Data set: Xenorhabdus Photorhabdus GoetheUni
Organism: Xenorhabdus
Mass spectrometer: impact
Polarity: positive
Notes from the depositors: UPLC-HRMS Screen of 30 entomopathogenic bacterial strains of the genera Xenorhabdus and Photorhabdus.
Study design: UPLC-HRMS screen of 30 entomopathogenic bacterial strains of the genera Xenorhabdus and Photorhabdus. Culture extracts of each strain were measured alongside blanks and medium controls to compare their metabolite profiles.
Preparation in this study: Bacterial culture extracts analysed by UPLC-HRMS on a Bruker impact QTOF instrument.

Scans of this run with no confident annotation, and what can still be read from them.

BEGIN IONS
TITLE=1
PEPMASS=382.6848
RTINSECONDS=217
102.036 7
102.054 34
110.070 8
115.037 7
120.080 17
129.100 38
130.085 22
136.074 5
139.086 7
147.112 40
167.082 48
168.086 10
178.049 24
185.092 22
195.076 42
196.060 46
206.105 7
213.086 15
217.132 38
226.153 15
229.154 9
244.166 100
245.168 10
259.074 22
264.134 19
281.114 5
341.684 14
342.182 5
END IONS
By mass alone: 120.080 C8H10N+, 102.054 C4H8NO2+. Possible markers: 120.080 (phenylalanine immonium).

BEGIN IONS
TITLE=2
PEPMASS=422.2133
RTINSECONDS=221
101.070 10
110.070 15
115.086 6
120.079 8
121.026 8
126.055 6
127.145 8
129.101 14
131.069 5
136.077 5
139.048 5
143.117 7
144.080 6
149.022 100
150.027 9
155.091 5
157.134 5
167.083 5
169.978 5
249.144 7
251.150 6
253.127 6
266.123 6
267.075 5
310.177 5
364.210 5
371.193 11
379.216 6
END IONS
By mass alone: 115.086 C5H11N2O+, 101.070 C4H9N2O+.

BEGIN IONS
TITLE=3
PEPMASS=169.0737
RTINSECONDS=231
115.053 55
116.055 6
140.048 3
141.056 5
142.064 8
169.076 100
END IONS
Tentatively Norharman, c1ccc2c(c1)[nH]c1cnccc12 (C11H8N2, [M+H]+). Confidence 0.59.
Fragment ions: 115.053 = C9H7+; 140.048 = C10H6N+; 142.064 = C10H8N+; 169.076 = precursor
Structure candidates for C11H8N2 [M+H]+, most likely first: 0.59 Norharman, c1ccc2c(c1)[nH]c1cnccc12; 0.05 5-Carboline, c1ccc2c(c1)[nH]c1ccncc12; 0.36 not listed

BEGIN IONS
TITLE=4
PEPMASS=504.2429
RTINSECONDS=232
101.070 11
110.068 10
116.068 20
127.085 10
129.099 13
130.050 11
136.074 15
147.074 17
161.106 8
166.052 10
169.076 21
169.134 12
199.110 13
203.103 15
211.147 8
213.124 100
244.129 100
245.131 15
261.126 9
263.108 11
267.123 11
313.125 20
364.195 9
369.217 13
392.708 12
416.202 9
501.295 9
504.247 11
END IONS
Ion C24H34N5O7+, likely [M+H]+ of C24H33N5O7; structure open. A better scan would help confirm this. Confidence 0.93.
Fragment ions: 101.070 = C4H9N2O+; 127.085 = C6H11N2O+; 130.050 = C5H8NO3+; 136.074 = C8H10NO+; 147.074 = C5H11N2O3+; 161.106 = C10H13N2+; 169.076 = C11H9N2+; 199.110 = C14H15O+; 203.103 = C13H15O2+; 211.147 = C16H19+; 261.126 = C19H17O+
Structure candidates for C24H33N5O7 [M+H]+, most likely first: 0.19 NC(=O)CCC(NC(=O)C1CCCN1C(=O)C(Cc1ccc(O)cc1)NC(=O)C1CCCN1)C(=O)O (in silico); 0.81 not listed

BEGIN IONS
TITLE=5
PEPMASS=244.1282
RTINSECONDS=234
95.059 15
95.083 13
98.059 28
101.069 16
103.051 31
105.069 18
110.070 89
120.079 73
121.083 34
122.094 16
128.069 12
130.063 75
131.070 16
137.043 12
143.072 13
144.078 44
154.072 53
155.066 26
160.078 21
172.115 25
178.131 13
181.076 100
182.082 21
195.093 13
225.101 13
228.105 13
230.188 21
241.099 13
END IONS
By mass alone: 105.069 C8H9+, 101.069 C4H9N2O+.

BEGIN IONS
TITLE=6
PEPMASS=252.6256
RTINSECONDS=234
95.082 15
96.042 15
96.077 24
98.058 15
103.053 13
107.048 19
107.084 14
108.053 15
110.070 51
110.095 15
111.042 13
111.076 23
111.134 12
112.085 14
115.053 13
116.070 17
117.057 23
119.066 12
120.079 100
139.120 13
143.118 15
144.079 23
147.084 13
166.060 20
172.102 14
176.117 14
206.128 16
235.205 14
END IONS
Not annotated.

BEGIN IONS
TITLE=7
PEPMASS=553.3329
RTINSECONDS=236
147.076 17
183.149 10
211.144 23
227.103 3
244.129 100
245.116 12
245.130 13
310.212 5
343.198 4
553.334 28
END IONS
[M+H]+ of C26H44N6O7; a weak lead is CC(C)CC(N)C(=O)N1CCCC1C(=O)NC(C(=O)N1CCCC1C(=O)NC(CCC(N)=O)C(=O)O)C(C)C or something close to it. Confidence 0.54.
Fragment ions: 147.076 = C5H11N2O3+; 183.149 = C10H19N2O+; 553.334 = precursor
Structure candidates for C26H44N6O7 [M+H]+, most likely first: 0.54 CC(C)CC(N)C(=O)N1CCCC1C(=O)NC(C(=O)N1CCCC1C(=O)NC(CCC(N)=O)C(=O)O)C(C)C; 0.07 CCC(C)C(N)C(=O)N1CCCC1C(=O)NC(C(=O)N1CCCC1C(=O)NC(CCC(N)=O)C(=O)O)C(C)C (in silico); 0.39 not listed

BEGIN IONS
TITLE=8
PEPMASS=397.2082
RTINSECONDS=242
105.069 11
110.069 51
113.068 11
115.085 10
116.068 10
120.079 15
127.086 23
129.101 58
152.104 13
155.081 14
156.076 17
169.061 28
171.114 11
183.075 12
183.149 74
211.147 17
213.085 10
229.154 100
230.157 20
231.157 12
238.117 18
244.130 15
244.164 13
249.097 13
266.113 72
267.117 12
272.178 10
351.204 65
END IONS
Ion C18H29N4O6+, likely [M+H]+ of C18H28N4O6; structure open. Likely class: Polypeptides. Confidence 0.89.
Fragment ions: 105.069 = C8H9+; 110.069 = C5H8N3+; 113.068 = C5H9N2O+; 115.085 = C5H11N2O+; 116.068 = C5H10NO2+; 120.079 = C8H10N+; 127.086 = C6H11N2O+; 129.101 = C6H13N2O+; 155.081 = C7H11N2O2+; 156.076 = C6H10N3O2+; 171.114 = C13H15+; 183.075 = C8H11N2O3+; 183.149 = C10H19N2O+; 211.147 = C16H19+; 213.085 = C9H13N2O4+; 238.117 = C11H16N3O3+; 244.130 = C15H18NO2+; 244.164 = C11H22N3O3+
Structure candidates for C18H28N4O6 [M+H]+, most likely first: 0.12 CCC(C)C(NC(=O)C1CCCN1C(=O)CNC(=O)C1CCC(=O)N1)C(=O)O (in silico); 0.06 CC(C)CC(NC(=O)C1CCCN1C(=O)CNC(=O)C1CCC(=O)N1)C(=O)O (in silico); 0.82 not listed

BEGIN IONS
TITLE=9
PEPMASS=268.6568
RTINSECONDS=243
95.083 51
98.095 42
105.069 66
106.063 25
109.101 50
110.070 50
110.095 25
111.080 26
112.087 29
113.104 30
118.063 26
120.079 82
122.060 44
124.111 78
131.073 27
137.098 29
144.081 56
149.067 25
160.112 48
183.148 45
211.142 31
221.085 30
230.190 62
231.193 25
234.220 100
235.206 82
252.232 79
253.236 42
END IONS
Unassigned.

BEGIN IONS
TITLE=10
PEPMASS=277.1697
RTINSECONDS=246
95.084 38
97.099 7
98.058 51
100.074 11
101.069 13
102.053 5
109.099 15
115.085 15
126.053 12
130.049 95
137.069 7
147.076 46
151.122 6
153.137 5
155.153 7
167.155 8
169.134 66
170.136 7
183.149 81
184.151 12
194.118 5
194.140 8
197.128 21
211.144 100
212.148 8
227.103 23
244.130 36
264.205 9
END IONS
By mass alone: 155.153 C9H19N2+, 115.085 C5H11N2O+, 102.053 C4H8NO2+, 101.069 C4H9N2O+, 97.099 C7H13+.

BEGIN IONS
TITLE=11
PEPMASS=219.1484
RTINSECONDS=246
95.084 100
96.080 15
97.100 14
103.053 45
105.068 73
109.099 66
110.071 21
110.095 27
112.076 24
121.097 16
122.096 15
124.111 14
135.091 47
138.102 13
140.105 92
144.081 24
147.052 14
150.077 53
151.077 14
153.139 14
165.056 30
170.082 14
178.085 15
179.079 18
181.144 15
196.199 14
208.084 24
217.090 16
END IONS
Ion formula probably C13H19N2O+. This spectrum alone may not be enough to confirm it. Confidence 0.57.
Fragment ions: 95.084 = C7H11+; 96.080 = C6H10N+; 97.100 = C7H13+; 103.053 = C8H7+; 105.068 = C8H9+; 109.099 = C8H13+; 110.095 = C7H12N+; 112.076 = C6H10NO+; 122.096 = C8H12N+; 124.111 = C8H14N+; 135.091 = C8H11N2+; 140.105 = C8H14NO+; 144.081 = C10H10N+

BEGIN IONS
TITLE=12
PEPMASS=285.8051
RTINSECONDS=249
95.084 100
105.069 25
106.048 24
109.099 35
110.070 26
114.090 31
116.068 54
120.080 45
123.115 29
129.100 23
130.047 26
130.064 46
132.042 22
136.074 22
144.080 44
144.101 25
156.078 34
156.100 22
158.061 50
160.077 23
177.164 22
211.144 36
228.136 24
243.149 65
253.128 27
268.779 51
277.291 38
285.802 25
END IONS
Precursor loses NH3 to 268.779.

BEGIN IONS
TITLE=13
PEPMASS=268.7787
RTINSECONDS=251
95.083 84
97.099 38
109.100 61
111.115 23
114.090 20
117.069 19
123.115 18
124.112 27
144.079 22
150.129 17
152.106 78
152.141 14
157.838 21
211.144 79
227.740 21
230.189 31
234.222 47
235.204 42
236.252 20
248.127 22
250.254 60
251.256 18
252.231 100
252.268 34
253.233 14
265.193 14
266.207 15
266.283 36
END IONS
Not annotated.

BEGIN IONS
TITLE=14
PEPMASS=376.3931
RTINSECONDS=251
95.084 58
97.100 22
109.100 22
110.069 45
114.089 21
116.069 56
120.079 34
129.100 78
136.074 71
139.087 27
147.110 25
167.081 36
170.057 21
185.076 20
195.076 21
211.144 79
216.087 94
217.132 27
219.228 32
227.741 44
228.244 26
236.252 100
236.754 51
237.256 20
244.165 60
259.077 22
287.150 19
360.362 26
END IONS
By mass alone: 147.110 C6H15N2O2+, 139.087 C7H11N2O+, 116.069 C5H10NO2+, 97.100 C7H13+.

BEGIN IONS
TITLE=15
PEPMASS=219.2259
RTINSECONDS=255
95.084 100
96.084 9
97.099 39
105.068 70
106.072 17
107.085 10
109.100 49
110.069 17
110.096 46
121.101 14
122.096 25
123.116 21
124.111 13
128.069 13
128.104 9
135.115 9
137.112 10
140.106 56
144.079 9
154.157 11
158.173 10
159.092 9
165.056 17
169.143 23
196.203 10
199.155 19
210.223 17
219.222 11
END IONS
No annotation.

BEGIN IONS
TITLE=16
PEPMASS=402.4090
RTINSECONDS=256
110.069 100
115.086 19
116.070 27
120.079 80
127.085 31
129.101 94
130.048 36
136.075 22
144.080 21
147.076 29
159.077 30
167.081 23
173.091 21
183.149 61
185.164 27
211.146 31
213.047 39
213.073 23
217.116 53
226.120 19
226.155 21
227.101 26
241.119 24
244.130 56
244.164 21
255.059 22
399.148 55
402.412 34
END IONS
By mass alone: 144.080 C10H10N+, 116.070 C5H10NO2+, 115.086 C5H11N2O+.

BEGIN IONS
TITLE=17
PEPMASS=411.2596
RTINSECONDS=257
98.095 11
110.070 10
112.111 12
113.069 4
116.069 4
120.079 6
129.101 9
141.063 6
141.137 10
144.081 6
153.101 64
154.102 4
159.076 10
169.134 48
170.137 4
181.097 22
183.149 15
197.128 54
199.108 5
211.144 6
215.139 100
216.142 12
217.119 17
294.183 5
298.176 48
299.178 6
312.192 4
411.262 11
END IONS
Ion C20H35N4O5+, likely [M+H]+ of C20H34N4O5; structure open. Confidence 0.85.
Fragment ions: 98.095 = C6H12N+; 110.070 = C5H8N3+; 112.111 = C7H14N+; 120.079 = C8H10N+; 129.101 = C6H13N2O+; 141.063 = C6H9N2O2+; 141.137 = C8H17N2+; 153.101 = C8H13N2O+; 159.076 = C6H11N2O3+; 169.134 = C9H17N2O+; 181.097 = C9H13N2O2+; 183.149 = C10H19N2O+; 197.128 = C10H17N2O2+

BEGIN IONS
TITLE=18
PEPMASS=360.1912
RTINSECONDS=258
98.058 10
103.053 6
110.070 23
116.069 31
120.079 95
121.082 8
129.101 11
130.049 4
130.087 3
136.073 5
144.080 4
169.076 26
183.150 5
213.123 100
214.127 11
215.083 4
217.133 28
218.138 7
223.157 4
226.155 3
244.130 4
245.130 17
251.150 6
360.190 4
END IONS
Likely Phe-Pro-Pro, NC(Cc1ccccc1)C(=O)N1CCCC1C(=O)N1CCCC1C(=O)O or a close isomer (C19H25N3O4, [M+H]+). Likely class: Polypeptides. Confidence 0.73.
Fragment ions: 98.058 = C5H8NO+; 103.053 = C8H7+; 110.070 = C5H8N3+; 116.069 = C5H10NO2+; 120.079 = C8H10N+; 129.101 = C6H13N2O+; 136.073 = C8H10NO+; 144.080 = C10H10N+; 169.076 = C11H9N2+; 213.123 = C10H17N2O3+; 215.083 = C17H11+; 217.133 = C13H17N2O+; 251.150 = C17H19N2+; 360.190 = precursor
Structure candidates for C19H25N3O4 [M+H]+, most likely first: 0.73 Phe-Pro-Pro, NC(Cc1ccccc1)C(=O)N1CCCC1C(=O)N1CCCC1C(=O)O; 0.27 not listed

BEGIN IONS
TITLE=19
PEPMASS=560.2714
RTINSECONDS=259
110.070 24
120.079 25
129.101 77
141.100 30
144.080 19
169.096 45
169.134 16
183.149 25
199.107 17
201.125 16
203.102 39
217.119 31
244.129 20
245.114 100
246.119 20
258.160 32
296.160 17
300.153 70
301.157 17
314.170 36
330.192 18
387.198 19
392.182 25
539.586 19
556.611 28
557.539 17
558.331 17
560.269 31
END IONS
[M+H]+ of C27H37N5O8; a weak lead is CC(N)C(=O)N1CCCC1C(=O)NC(Cc1ccccc1)C(=O)N1CCCC1C(=O)NC(CCC(=O)O)C(=O)O or something close to it. A better scan would help confirm this. Confidence 0.62.
Fragment ions: 110.070 = C5H8N3+; 120.079 = C8H10N+; 129.101 = C6H13N2O+; 141.100 = C7H13N2O+; 144.080 = C10H10N+; 169.096 = C8H13N2O2+; 183.149 = C10H19N2O+; 199.107 = C9H15N2O3+; 201.125 = C14H17O+; 203.102 = C8H15N2O4+; 245.114 = C15H17O3+; 258.160 = C15H20N3O+; 300.153 = C13H22N3O5+; 560.269 = precursor
Structure candidates for C27H37N5O8 [M+H]+, most likely first: 0.62 CC(N)C(=O)N1CCCC1C(=O)NC(Cc1ccccc1)C(=O)N1CCCC1C(=O)NC(CCC(=O)O)C(=O)O; 0.38 not listed
